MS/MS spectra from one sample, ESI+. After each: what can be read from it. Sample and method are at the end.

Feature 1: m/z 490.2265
big peaks [>30%]: 70.0655 [C4H8N+], 84.0809 [C5H10N+], 490.2259 [C22H36NO11+ precursor] | mid-size peaks [5-30%]: 72.0812 [C4H10N+], 74.0603 [C3H8NO+], 84.0447 [C4H6NO+], 85.0285 [C4H5O2+], 86.0965 [C5H12N+], 102.0551 [C4H8NO2+], 116.0707 [C5H10NO2+], 129.1024, 130.0870 [C6H12NO2+], 150.0780, 213.0868, 308.1458, 326.1564 | small peaks [<5%]: 110.0712, 121.0659, 140.0688, 156.0762, 233.0912, 309.1502
ID: Best ion formula, uncertain: C22H36NO11+. This scan alone may not settle the call. Estimated probability 0.69. Observed at 92 s.
Possible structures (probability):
9% C=CC1C(OC2OC(CO)C(O)C(O)C2O)OC=C(C(=O)OC)C1CC(=O)OCC[N+](C)(C)C as [M]+ (in silico)
8% C=C(C)CCOC(=O)CC1C(C(=O)OC)=COC(OC2OC(CO)C(O)C(O)C2O)C1=CC as [M+NH4]+
83% not listed

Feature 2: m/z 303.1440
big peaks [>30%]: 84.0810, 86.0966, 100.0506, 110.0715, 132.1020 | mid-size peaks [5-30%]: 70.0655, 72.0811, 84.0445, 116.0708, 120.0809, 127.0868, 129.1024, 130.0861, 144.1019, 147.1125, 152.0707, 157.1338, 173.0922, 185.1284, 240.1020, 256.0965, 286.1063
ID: Formula candidates: C15H19N4O3+, score 0.12. Low-mass fragments fit 147.1125 C6H15N2O2+, 120.0809 C8H10N+, 116.0708 C5H10NO2+, 86.0966 C5H12N+, 84.0810 C5H10N+, 84.0445 C4H6NO+, 72.0811 C4H10N+, 70.0655 C4H8N+. Observed at 100 s.

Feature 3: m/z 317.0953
big peaks [>30%]: 84.0810 [C5H10N+], 86.0966 [C5H12N+], 102.0914 [C5H12NO+], 116.0707 [C5H10NO2+], 158.0439, 159.1131, 173.1286 | mid-size peaks [5-30%]: 60.0449 [C2H6NO+], 70.0655 [C4H8N+], 72.0811 [C4H10N+], 81.0702 [C6H9+], 114.0663 [C4H8N3O+], 118.0862 [C5H12NO2+], 123.1169, 129.1019, 130.0651, 130.0864 [C6H12NO2+], 132.1018, 156.0633 [C5H11NNaO3+], 182.0426, 184.0227, 187.1082 [C9H14N3Na+•]
ID: Best ion formula, uncertain: C11H14N6NaO4+. Estimated probability 0.59. Observed at 102 s.

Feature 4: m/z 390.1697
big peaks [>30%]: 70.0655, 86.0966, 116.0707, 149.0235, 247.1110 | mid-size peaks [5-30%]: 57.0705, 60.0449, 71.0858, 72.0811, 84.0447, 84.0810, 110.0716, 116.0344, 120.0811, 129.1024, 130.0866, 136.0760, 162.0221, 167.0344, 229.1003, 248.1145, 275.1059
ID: Formula candidates: C24H24NO4+, score 0.63; C16H28N3O6S+, score 0.35. Under C24H24NO4+: peaks explained: 275.1059 C19H15O2+, 247.1110 C18H15O+, 229.1003 C18H13+, 167.0344 C8H7O4+, 149.0235 C8H5O3+, 136.0760 C8H10NO+, 130.0866 C6H12NO2+, 120.0811 C8H10N+, 116.0707 C5H10NO2+, 116.0344 C4H6NO3+, 86.0966 C5H12N+, 84.0810 C5H10N+, 84.0447 C4H6NO+, 72.0811 C4H10N+, 71.0858 C5H11+, 70.0655 C4H8N+, 60.0449 C2H6NO+, 57.0705 C4H9+. Observed at 107 s.

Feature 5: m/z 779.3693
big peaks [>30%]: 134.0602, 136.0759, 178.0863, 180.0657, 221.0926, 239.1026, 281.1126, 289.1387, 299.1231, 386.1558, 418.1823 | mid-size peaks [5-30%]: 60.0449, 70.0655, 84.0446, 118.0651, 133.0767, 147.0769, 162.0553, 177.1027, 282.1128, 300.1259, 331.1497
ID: Low-mass fragments fit 118.0651 C8H8N+, 84.0446 C4H6NO+, 70.0655 C4H8N+, 60.0449 C2H6NO+. Observed at 113 s.

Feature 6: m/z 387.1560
big peaks [>30%]: 89.0598 [C4H9O2+], 133.0860 [C6H13O3+], 387.1561 [C20H23N2O6+ precursor] | mid-size peaks [5-30%]: 70.0655 [C4H8N+], 72.0811 [C4H10N+], 84.0810 [C5H10N+], 86.0966 [C5H12N+], 116.0706 [C5H10NO2+], 177.1123 [C8H17O4+], 257.0934 [C14H13N2O3+], 343.1304 [C18H19N2O5+ (C2H4O lost)], 371.2281 | small peaks [<5%]: 87.0441 [C4H7O2+], 129.1022, 130.0863, 301.1179 [C16H17N2O4+ (C4H6O2 lost)], 369.1471 [C20H21N2O5+ (H2O lost)]
ID: Best ion formula, uncertain: C20H23N2O6+. This scan alone may not settle the call. Estimated probability 0.56. Observed at 119 s.
Possible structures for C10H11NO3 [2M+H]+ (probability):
30% Phenylacetylglycine, O=C(O)CNC(=O)Cc1ccccc1
70% not listed

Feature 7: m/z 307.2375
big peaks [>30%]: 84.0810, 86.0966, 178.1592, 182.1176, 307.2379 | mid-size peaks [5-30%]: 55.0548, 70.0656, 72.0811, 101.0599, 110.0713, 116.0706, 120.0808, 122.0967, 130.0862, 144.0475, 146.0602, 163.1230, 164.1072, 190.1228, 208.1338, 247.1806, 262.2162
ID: Formula candidates: C18H31N2O2+, score 0.40. Neutral losses: CH3NO to 262.2162. Low-mass fragments fit 163.1230 C10H15N2+, 122.0967 C8H12N+, 120.0808 C8H10N+, 116.0706 C5H10NO2+, 86.0966 C5H12N+, 84.0810 C5H10N+, 72.0811 C4H10N+, 70.0656 C4H8N+, 55.0548 C4H7+. Observed at 124 s.

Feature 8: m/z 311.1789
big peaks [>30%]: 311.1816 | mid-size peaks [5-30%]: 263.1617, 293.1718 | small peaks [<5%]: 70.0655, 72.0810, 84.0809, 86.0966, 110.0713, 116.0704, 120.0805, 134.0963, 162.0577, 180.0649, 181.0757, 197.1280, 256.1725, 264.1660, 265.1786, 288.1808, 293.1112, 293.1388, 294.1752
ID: Low-mass fragments fit 134.0963 C9H12N+, 120.0805 C8H10N+, 116.0704 C5H10NO2+, 86.0966 C5H12N+, 84.0809 C5H10N+, 72.0810 C4H10N+, 70.0655 C4H8N+. Observed at 126 s.

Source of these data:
Species: Mus musculus
Acquired on: Q Exactive
Preparation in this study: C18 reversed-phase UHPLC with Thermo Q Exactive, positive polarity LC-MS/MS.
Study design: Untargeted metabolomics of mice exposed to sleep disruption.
Sample metadata: strain: C57BL/6N; method: C18 reversed-phase UHPLC, positive mode, Q Exactive; treatment: sleep disruption (group not specified)
Dataset: ONR MouseStudy
